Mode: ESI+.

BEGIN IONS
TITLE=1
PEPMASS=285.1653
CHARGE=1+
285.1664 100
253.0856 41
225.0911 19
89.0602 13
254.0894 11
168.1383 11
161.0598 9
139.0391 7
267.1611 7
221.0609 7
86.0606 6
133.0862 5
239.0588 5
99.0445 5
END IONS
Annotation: Low-mass fragments fit 133.0862 C6H13O3+, 99.0445 C5H7O2+, 89.0602 C4H9O2+, 86.0606 C4H8NO+. Commonly read as 89.0602 (polyethylene glycol unit), though other structures fit. Observed at 1.7 min.

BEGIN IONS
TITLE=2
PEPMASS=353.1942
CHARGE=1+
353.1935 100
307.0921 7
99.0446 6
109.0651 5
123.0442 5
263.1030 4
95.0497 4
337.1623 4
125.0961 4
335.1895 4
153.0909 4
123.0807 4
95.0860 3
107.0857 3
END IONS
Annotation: Low-mass fragments fit 123.0442 C7H7O2+, 109.0651 C7H9O+, 107.0857 C8H11+, 99.0446 C5H7O2+, 95.0860 C7H11+, 95.0497 C6H7O+. Observed at 2.5 min.

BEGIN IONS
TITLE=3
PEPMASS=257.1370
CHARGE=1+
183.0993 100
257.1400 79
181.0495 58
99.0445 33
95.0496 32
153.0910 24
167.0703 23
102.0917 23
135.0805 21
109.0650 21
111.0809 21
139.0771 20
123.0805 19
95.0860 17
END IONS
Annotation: Low-mass fragments fit 111.0809 C7H11O+, 109.0650 C7H9O+, 102.0917 C5H12NO+, 99.0445 C5H7O2+, 95.0860 C7H11+, 95.0496 C6H7O+. Observed at 1.6 min.

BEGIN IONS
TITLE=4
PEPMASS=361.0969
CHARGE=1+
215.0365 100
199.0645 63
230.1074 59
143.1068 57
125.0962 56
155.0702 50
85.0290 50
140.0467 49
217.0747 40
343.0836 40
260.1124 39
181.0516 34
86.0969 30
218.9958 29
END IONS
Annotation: Low-mass fragments fit 155.0702 C8H11O3+, 143.1068 C8H15O2+, 86.0969 C5H12N+, 85.0290 C4H5O2+. Commonly read as 86.0969 (leucine or isoleucine immonium), though other structures fit. Observed at 1.0 min.

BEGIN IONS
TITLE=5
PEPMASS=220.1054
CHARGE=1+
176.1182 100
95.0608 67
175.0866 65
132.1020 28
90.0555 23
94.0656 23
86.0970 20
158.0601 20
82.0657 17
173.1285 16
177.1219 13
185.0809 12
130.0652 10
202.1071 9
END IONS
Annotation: Low-mass fragments fit 95.0608 C5H7N2+, 94.0656 C6H8N+, 90.0555 C3H8NO2+, 86.0970 C5H12N+, 82.0657 C5H8N+. Commonly read as 86.0970 (leucine or isoleucine immonium), though other structures fit. Observed at 0.6 min.

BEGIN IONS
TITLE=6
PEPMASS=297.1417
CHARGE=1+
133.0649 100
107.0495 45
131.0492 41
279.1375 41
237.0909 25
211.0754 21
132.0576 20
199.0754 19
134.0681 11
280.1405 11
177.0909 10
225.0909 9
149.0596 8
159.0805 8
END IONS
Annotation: No confident match or formula. Observed at 2.3 min.

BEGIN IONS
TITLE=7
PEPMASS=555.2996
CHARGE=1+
555.2986 100 C23H48NaO13+ precursor
181.0495 18 C9H9O4+
249.1120 7 C14H17O4+
347.1488 3
167.0726 3
219.1014 2 C13H15O3+
182.0535 2
163.0773 2
193.0881 2
84.0820 1
175.0775 1
181.0878 1
85.0298 1
298.2062 1
END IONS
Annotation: C23H48NaO13+; most likely C23H48O13 as [M+Na]+. No structure assigned. This ion alone may not settle the call. Observed at 2.3 min.

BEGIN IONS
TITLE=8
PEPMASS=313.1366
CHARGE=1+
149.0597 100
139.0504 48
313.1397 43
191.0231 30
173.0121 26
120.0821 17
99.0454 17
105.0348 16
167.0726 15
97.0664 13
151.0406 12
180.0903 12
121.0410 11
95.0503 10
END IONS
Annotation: No annotation. Observed at 0.5 min.

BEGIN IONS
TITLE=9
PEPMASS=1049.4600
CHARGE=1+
137.0598 100 C8H9O2+
163.0754 53 C10H11O2+
327.1590 40 C20H23O4+
133.0649 24 C9H9O+
295.1328 21 C19H19O3+
151.0753 9 C9H11O2+
328.1624 9
138.0631 8
203.1066 7 C13H15O2+
131.0493 6 C9H7O+
345.1695 6 C20H25O5+
164.0789 6
296.1359 4
189.0910 4 C12H13O2+
END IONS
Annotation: Best ion formula, uncertain: C52H73O22+. Observed at 2.7 min.
Structure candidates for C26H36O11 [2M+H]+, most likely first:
Secoisolariciresinol monoglucoside, COc1cc(CC(CO)C(COC2OC(CO)C(O)C(O)C2O)Cc2ccc(O)c(OC)c2)ccc1O: 0.30
COc1cc(CC(CO)C(CO)Cc2ccc(OC3OC(CO)C(O)C(O)C3O)c(OC)c2)ccc1O: 0.03
not listed: 0.67

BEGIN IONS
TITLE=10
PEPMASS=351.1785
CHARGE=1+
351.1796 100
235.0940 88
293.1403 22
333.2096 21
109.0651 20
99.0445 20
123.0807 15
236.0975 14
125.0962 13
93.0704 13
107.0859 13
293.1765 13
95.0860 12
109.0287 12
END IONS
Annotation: Low-mass fragments fit 109.0651 C7H9O+, 109.0287 C6H5O2+, 107.0859 C8H11+, 99.0445 C5H7O2+, 95.0860 C7H11+, 93.0704 C7H9+. Observed at 3.1 min.

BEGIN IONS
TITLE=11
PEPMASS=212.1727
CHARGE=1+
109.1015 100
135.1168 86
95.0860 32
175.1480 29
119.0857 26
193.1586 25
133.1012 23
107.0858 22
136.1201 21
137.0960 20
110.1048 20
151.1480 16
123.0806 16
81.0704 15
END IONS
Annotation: C13H23O2+; most likely C13H22O2 as [M+H]+. No structure assigned. What was isolated is the M+1 isotope of that ion. Observed at 2.8 min.

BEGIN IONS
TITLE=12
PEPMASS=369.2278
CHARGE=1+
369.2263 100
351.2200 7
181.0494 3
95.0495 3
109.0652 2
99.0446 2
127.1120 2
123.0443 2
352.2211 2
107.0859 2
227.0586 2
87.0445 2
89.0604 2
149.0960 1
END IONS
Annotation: Low-mass fragments fit 149.0960 C10H13O+, 127.1120 C8H15O+, 123.0443 C7H7O2+, 109.0652 C7H9O+, 107.0859 C8H11+, 99.0446 C5H7O2+, 95.0495 C6H7O+, 89.0604 C4H9O2+, 87.0445 C4H7O2+. Commonly read as 89.0604 (polyethylene glycol unit), though other structures fit. Observed at 2.2 min.

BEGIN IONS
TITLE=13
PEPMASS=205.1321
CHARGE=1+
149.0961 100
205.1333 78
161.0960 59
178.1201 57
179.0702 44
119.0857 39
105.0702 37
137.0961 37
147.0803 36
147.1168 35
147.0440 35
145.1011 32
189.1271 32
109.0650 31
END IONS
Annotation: Low-mass fragments fit 149.0961 C10H13O+, 147.1168 C11H15+, 145.1011 C11H13+, 137.0961 C9H13O+, 119.0857 C9H11+, 109.0650 C7H9O+, 105.0702 C8H9+. Observed at 3.0 min.

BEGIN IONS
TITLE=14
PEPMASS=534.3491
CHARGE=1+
133.0860 100 C6H13O3+
89.0602 92 C4H9O2+
489.2903 34 C21H45O12+ (C2H7N lost)
177.1121 26 C8H17O4+
145.0858 19 C7H13O3+
101.0601 17 C5H9O2+
137.0597 14 C8H9O2+
87.0446 11 C4H7O2+
189.1119 10 C9H17O4+
490.2935 10
113.0713 9
181.0495 9 C9H9O4+
213.1118 9 C11H17O4+
127.0391 9 C6H7O3+
END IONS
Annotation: C23H52NO12+; most likely C23H48O12 as [M+NH4]+. No structure assigned. Observed at 2.2 min.
Structure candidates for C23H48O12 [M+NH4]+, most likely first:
COCCOCCOCCOCCOCCOCCOCCOCCOCCOCCOCCO: 0.15
CC(O)COCCOCCOCCOCCOCCOCCOCCOCCOCCOCCO: 0.04
OCCOCCOCCOCCOCCOCCCOCCOCCOCCOCCOCCO (in silico): 0.03
not listed: 0.78

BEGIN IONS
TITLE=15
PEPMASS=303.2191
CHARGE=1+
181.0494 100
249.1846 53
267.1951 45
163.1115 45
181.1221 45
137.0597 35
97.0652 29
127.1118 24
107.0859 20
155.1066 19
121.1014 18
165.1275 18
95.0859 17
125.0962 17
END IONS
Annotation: Low-mass fragments fit 127.1118 C8H15O+, 97.0652 C6H9O+, 95.0859 C7H11+. Observed at 2.9 min.

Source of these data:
Source: Homo sapiens
MS platform: Q Exactive
Preparation in this study: Skin swabs extracted and analysed by untargeted LC-MS/MS on a Q Exactive.
Material: skin swab
Data set: MS Person Group 2
